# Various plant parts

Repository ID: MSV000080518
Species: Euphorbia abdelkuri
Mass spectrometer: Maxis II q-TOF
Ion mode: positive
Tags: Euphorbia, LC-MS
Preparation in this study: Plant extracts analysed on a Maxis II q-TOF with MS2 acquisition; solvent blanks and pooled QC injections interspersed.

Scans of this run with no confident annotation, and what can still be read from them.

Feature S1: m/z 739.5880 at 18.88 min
109.104 (42%)
138.135 (18%)
147.120 (26%)
159.122 (20%)
161.133 (20%) = C12H17+
189.161 (32%) = C9H21N2O2+
191.176 (28%) = C9H23N2O2+
259.240 (53%)
333.274 (37%)
409.380 (99%) = C25H49N2O2+
410.385 (100%)
411.386 (21%)
433.292 (41%) = C21H41N2O7+
467.379 (25%) = C27H51N2O4+
Annotation: Tentative composition C42H79N2O8+. Another ion of the same compound would help confirm this.

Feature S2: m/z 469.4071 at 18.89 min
109.100 (24%) = C8H13+
135.117 (23%) = C10H15+
149.133 (26%) = C11H17+
163.147 (26%) = C12H19+
189.165 (16%) = C14H21+
191.180 (100%) = C14H23+
192.183 (20%)
203.179 (25%) = C15H23+
205.195 (28%) = C15H25+
217.195 (20%) = C16H25+
219.211 (52%) = C16H27+
409.381 (79%) = C30H49+
410.385 (27%)
469.402 (60%) = C32H53O2+ precursor
Annotation: Composition C32H53O2+; not identified further. Class: Prenol lipids. This scan alone may not settle the call.
Chance of each structure for C32H52O2 [M+H]+: beta-amyrin acetate, CC(=O)OC1CCC2(C)C(CCC3(C)C2CC=C2C4CC(C)(C)CCC4(C)CCC23C)C1(C)C: 6% | CC(=O)OC1CCC2(C)C(CCC3(C)C2CC=C2C4C(C)C(C)CCC4(C)CCC23C)C1(C)C: 5% | something else: 89%

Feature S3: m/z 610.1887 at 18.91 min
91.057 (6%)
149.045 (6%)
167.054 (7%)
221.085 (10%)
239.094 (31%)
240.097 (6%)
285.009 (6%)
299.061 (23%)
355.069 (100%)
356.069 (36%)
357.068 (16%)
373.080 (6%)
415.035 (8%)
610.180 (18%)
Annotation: Likely siloxane background ion.
